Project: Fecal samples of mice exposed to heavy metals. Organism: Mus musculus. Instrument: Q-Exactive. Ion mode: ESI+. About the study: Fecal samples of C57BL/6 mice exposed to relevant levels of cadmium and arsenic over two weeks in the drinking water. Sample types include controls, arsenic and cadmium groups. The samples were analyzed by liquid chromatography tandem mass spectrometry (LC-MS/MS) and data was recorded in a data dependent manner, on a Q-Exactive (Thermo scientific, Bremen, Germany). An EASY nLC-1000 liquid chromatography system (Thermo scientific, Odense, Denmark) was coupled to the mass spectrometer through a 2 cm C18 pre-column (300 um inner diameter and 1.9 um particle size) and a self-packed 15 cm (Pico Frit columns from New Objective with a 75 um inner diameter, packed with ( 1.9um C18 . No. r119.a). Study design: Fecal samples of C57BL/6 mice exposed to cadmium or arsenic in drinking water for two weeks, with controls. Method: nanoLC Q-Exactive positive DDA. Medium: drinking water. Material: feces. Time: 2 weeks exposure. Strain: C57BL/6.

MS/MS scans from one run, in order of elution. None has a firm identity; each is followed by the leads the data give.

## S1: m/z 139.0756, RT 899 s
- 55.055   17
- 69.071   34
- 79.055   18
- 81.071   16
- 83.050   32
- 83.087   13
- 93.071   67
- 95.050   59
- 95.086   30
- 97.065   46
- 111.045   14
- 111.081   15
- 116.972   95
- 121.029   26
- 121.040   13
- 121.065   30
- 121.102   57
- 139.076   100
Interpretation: Ion C8H11O2+, likely [M+H]+ of C8H10O2; structure open.
Annotated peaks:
139.076 precursor
121.065 C8H9O+ (loss of H2O)
111.081 C7H11O+ (loss of CO)
111.045 C6H7O2+ (loss of C2H4)
97.065 C6H9O+ (loss of C2H2O)
95.086 C7H11+ (loss of CO2)
95.050 C6H7O+ (loss of C2H4O)
93.071 C7H9+ (loss of CH2O2)
83.087 C6H11+ (loss of C2O2)
83.050 C5H7O+ (loss of C3H4O)
81.071 C6H9+ (loss of C2H2O2)
79.055 C6H7+ (loss of C2H4O2)
69.071 C5H9+ (loss of C3H2O2)
55.055 C4H7+ (loss of C4H4O2)
Structure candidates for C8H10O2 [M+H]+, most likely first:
9% 4-[(1S)-1-hydroxyethyl]phenol, CC(O)c1ccc(O)cc1
7% 4-Hydroxyphenylethanol, OCCc1ccc(O)cc1
84% not listed

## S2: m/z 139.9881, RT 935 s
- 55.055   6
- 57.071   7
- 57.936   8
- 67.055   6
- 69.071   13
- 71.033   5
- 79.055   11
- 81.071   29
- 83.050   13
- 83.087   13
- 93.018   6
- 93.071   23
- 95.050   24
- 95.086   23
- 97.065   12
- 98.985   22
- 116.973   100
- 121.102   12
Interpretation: No confident match or formula.

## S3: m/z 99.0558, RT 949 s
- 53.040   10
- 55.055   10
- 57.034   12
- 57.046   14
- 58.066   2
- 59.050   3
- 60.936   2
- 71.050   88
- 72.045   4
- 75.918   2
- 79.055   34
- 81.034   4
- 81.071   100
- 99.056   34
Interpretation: Best ion formula, uncertain: C4H7N2O+. The call may need more than this one scan.

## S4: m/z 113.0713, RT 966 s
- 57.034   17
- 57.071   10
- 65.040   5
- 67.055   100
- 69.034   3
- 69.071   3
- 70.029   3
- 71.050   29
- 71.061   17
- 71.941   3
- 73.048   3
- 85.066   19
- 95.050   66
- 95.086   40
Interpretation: The ion is C5H9N2O+.

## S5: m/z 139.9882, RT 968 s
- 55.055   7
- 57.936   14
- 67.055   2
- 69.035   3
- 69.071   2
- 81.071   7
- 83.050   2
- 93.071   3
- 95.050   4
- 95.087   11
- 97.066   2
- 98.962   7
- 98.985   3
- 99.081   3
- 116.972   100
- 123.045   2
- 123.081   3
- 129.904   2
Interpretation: Reads as inorganic or metal-containing ion.

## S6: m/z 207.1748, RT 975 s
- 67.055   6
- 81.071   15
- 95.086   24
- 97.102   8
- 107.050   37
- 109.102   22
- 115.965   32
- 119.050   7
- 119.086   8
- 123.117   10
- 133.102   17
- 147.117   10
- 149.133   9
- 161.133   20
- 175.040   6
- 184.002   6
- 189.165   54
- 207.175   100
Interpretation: Ion C14H23O+, likely [M+H]+ of C14H22O; structure open.
Annotated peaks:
207.175 precursor
189.165 C14H21+ (loss of H2O)
161.133 C12H17+ (loss of C2H6O)
149.133 C11H17+ (loss of C3H6O)
147.117 C11H15+ (loss of C3H8O)
133.102 C10H13+ (loss of C4H10O)
123.117 C9H15+ (loss of C5H8O)
119.086 C9H11+ (loss of C5H12O)
109.102 C8H13+ (loss of C6H10O)
107.050 C7H7O+ (loss of C7H16)
97.102 C7H13+ (loss of C7H10O)
95.086 C7H11+ (loss of C7H12O)
81.071 C6H9+ (loss of C8H14O)
67.055 C5H7+ (loss of C9H16O)

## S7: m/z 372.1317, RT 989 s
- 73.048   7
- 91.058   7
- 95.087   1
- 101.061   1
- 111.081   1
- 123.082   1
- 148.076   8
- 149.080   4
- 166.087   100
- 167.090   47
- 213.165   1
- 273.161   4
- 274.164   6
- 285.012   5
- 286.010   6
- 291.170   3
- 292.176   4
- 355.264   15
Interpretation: Formula candidates: C17H26NO4S2+ 0.10.

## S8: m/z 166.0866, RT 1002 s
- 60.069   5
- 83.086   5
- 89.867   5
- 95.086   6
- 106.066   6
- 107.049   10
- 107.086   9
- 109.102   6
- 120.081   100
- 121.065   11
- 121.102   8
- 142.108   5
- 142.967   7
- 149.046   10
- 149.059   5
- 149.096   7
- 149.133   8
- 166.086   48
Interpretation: Ion C9H12NO2+, likely [M+H]+ of C9H11NO2; structure open.
Annotated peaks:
166.086 precursor
121.065 C8H9O+ (loss of CH3NO)
120.081 C8H10N+ (loss of CH2O2)
107.086 C8H11+ (loss of CHNO2)
107.049 C7H7O+ (loss of C2H5NO)
106.066 C7H8N+ (loss of C2H4O2)
95.086 C7H11+ (loss of C2HNO2)
83.086 C6H11+ (loss of C3HNO2)

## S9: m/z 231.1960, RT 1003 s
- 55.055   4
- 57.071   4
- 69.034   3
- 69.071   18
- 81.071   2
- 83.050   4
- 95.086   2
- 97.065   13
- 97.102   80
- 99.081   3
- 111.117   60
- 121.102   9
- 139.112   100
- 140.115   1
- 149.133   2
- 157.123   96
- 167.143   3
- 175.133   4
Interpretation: Ion C13H27O3+, likely [M+H]+ of C13H26O3; structure open.
Annotated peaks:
157.123 C9H17O2+ (loss of C4H10O)
121.102 C9H13+ (loss of C4H14O3)
111.117 C8H15+ (loss of C5H12O3)
97.102 C7H13+ (loss of C6H14O3)
97.065 C6H9O+ (loss of C7H18O2)
69.071 C5H9+ (loss of C8H18O3)
57.071 C4H9+ (loss of C9H18O3)

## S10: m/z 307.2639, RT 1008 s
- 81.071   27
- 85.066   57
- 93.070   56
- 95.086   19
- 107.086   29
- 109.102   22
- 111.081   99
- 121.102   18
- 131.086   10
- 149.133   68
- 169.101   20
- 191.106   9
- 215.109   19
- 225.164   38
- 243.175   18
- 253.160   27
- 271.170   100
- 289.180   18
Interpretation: The ion is C20H35O2+.
Annotated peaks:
149.133 C11H17+ (loss of C9H18O2)
131.086 C10H11+ (loss of C10H24O2)
121.102 C9H13+ (loss of C11H22O2)
111.081 C7H11O+ (loss of C13H24O)
109.102 C8H13+ (loss of C12H22O2)
107.086 C8H11+
95.086 C7H11+
93.070 C7H9+
85.066 C5H9O+
81.071 C6H9+

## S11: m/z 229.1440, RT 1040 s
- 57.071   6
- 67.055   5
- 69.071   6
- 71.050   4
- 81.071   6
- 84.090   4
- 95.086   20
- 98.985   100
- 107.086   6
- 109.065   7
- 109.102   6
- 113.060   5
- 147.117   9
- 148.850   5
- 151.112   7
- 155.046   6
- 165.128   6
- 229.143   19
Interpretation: Best ion formula, uncertain: C12H21O4+. Some main peaks are unassigned, so the spectrum may be mixed.

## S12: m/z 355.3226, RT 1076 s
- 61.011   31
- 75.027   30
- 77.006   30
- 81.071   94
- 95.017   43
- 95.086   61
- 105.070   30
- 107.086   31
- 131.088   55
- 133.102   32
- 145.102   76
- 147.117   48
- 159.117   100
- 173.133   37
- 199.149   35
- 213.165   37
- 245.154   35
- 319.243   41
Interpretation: Low-mass fragments fit 147.117 C11H15+, 145.102 C11H13+, 133.102 C10H13+, 107.086 C8H11+, 105.070 C8H9+, 95.086 C7H11+, 81.071 C6H9+. Formula candidates: C22H43O3+ 0.19.

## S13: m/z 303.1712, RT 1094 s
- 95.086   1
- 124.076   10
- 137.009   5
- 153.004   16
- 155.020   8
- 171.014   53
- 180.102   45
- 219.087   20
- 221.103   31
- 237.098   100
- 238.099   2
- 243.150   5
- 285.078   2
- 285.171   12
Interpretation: Best ion formula, uncertain: C17H23N2O3+. The call may need more than this one scan.

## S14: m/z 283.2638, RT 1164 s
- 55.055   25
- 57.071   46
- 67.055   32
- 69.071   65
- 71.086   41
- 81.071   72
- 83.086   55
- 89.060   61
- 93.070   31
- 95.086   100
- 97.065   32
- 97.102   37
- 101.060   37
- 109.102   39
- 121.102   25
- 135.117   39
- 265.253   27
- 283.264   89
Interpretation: Ion C18H35O2+, likely [M+H]+ of C18H34O2; structure open.
Annotated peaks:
283.264 precursor
265.253 C18H33O+ (loss of H2O)
135.117 C10H15+ (loss of C8H20O2)
121.102 C9H13+ (loss of C9H22O2)
109.102 C8H13+ (loss of C10H22O2)
101.060 C5H9O2+ (loss of C13H26)
97.102 C7H13+ (loss of C11H22O2)
97.065 C6H9O+ (loss of C12H26O)
95.086 C7H11+ (loss of C11H24O2)
93.070 C7H9+ (loss of C11H26O2)
83.086 C6H11+
81.071 C6H9+
71.086 C5H11+
69.071 C5H9+
67.055 C5H7+
57.071 C4H9+
55.055 C4H7+

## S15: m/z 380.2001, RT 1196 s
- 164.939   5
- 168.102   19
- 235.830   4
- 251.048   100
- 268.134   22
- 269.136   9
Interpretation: [M+NH4]+ of C20H27O4P; best candidate, uncertain: 2-Ethylhexyl diphenyl phosphate, CCCCC(CC)COP(=O)(Oc1ccccc1)Oc1ccccc1.
Annotated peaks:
251.048 C12H12O4P+ (loss of C8H19N)
